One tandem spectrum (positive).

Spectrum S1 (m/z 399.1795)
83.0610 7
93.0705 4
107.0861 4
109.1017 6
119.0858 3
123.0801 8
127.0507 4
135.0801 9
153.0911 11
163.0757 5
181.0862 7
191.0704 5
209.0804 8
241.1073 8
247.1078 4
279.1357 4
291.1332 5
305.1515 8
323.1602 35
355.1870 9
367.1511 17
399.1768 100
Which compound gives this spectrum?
Fragments with one fitting formula: 127.0507 C5H7N2O2+, 119.0858 C9H11+, 109.1017 C8H13+, 107.0861 C8H11+, 93.0705 C7H9+, 83.0610 C4H7N2+. No formula scored well. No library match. It comes off at 163 s.

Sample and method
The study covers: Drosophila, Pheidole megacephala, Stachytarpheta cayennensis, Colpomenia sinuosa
Acquired on: Q Exactive
This injection: extract: methanol (100%); latitude and longitude as deposited: 21.63 N, 158.05 W; material: seawater dissolved organic matter; method: C18 reverse phase, positive mode, Q Exactive
Study: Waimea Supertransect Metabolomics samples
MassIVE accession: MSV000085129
